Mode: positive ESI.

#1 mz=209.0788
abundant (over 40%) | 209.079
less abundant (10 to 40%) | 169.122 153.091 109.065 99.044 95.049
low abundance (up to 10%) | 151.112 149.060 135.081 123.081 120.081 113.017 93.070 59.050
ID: Fragments with one fitting formula: 123.081 C8H11O+, 109.065 C7H9O+, 99.044 C5H7O2+, 95.049 C6H7O+, 93.070 C7H9+, 59.050 C3H7O+. Retention 2.3 min.

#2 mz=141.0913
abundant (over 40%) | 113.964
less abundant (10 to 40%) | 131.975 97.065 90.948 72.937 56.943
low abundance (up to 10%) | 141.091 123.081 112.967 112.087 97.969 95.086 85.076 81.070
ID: Composition C8H13O2+; not identified further. Some main peaks are unassigned, so the spectrum may be mixed. Retention 2.3 min.

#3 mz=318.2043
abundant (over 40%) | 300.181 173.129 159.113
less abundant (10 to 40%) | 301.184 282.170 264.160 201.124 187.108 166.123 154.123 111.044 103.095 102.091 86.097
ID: Ion C14H28N3O5+, likely [M+H]+ of C14H27N3O5; structure open. Retention 2.2 min.
Annotated peaks: 86.097 C5H12N+; 102.091 C5H12NO+; 111.044 C6H7O2+; 154.123 C9H16NO+; 159.113 C7H15N2O2+; 166.123 C10H16NO+; 173.129 C8H17N2O2+; 187.108 C8H15N2O3+; 201.124 C9H17N2O3+

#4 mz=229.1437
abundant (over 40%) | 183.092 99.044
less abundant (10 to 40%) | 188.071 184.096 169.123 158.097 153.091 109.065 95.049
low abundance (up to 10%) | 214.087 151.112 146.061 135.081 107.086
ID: Ion C12H21O4+, likely [M+H]+ of C12H20O4; structure open. Retention 2.3 min.

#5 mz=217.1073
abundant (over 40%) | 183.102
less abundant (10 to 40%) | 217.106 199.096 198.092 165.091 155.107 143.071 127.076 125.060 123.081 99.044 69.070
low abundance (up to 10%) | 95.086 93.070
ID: Composition C10H17O5+; not identified further. Retention 2.2 min.

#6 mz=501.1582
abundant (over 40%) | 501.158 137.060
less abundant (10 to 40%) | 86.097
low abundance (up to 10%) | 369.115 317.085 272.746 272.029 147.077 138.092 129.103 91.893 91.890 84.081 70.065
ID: Mass differences fit C5H8O4 to 369.115. Fragments with one fitting formula: 147.077 C5H11N2O3+, 138.092 C8H12NO+, 137.060 C8H9O2+, 129.103 C6H13N2O+, 86.097 C5H12N+, 84.081 C5H10N+, 70.065 C4H8N+. Retention 2.2 min.

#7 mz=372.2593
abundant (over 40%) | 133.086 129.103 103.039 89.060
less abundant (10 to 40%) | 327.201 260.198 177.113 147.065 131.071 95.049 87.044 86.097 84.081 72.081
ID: Tentative composition C16H38NO8+. Class: Organooxygen compounds. This scan alone may not settle the call. Retention 2.3 min.
Annotated peaks: 87.044 C4H7O2+; 89.060 C4H9O2+; 95.049 C6H7O+; 103.039 C4H7O3+; 131.071 C6H11O3+; 133.086 C6H13O3+; 147.065 C6H11O4+; 177.113 C8H17O4+; 327.201 C14H31O8+ (loss of C2H7N)

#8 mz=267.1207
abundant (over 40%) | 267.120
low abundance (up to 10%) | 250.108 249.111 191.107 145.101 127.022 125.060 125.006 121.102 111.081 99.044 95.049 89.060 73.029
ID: Mass differences fit H2O to 249.111. Fragments with one fitting formula: 125.060 C7H9O2+, 121.102 C9H13+, 111.081 C7H11O+, 99.044 C5H7O2+, 95.049 C6H7O+, 89.060 C4H9O2+, 73.029 C3H5O2+. Retention 2.3 min.

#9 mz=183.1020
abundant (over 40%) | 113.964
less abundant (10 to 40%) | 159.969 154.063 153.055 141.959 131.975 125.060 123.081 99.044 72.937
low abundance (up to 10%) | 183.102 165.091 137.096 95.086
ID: Composition C10H15O3+; not identified further. This scan alone may not settle the call. Some main peaks are unassigned, so the spectrum may be mixed. Retention 2.2 min.

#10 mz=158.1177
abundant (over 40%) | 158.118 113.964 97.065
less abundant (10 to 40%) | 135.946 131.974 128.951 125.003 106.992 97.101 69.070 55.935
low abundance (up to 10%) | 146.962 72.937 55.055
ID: Composition C8H16NO2+; not identified further. Retention 2.2 min.

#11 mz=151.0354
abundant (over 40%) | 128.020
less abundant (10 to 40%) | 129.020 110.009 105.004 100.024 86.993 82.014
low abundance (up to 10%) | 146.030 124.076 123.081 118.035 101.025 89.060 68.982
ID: Likely magnesium adduct ion: MgC5H7N2O2+. Retention 2.2 min.

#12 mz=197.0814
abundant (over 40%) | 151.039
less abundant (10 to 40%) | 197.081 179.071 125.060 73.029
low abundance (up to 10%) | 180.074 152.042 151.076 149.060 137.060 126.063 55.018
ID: [M+H]+ of C10H12O4; best candidate, uncertain: beta-Hydroxypropiovanillone, COc1cc(C(=O)CCO)ccc1O. Retention 2.2 min.
Annotated peaks: 73.029 C3H5O2+; 125.060 C7H9O2+ (loss of C3H4O2); 151.039 C8H7O3+ (loss of C2H6O); 151.076 C9H11O2+ (loss of CH2O2); 179.071 C10H11O3+ (loss of H2O); 197.081 C10H13O4+ precursor
Chance of each structure for C10H12O4 [M+H]+: beta-Hydroxypropiovanillone, COc1cc(C(=O)CCO)ccc1O 0.57; 3-hydroxy-1-(3-hydroxy-4-methoxyphenyl)propan-1-one, COc1ccc(C(=O)CCO)cc1O 0.03; none of these 0.40

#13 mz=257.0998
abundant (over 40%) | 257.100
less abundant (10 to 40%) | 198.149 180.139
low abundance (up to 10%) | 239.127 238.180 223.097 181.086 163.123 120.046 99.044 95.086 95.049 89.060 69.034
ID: Composition C10H18NaO6+; not identified further. This ion alone may not settle the call. Retention 2.2 min.

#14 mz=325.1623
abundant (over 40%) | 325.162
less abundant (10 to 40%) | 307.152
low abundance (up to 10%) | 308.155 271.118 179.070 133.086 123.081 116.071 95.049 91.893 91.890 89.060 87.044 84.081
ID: Mass differences fit H2O to 307.152. Fragments with one fitting formula: 133.086 C6H13O3+, 123.081 C8H11O+, 116.071 C5H10NO2+, 95.049 C6H7O+, 89.060 C4H9O2+, 87.044 C4H7O2+, 84.081 C5H10N+. Retention 2.4 min.

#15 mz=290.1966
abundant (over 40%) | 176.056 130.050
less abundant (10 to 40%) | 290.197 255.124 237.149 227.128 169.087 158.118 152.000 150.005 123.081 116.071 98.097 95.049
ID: Tentative composition C14H28NO5+. Retention 2.4 min.
Annotated peaks: 95.049 C6H7O+; 98.097 C6H12N+; 116.071 C5H10NO2+; 123.081 C8H11O+; 130.050 C5H8NO3+; 158.118 C8H16NO2+; 176.056 C6H10NO5+; 227.128 C12H19O4+ (loss of C2H9NO); 237.149 C14H21O3+ (loss of 2 H2O + NH3); 290.197 C14H28NO5+ precursor

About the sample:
Source: Homo sapiens
Instrument: Q Exactive
Study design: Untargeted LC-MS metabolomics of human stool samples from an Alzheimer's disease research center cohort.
Material: stool
Dataset: U19 Stanford ADRC Samples
Repository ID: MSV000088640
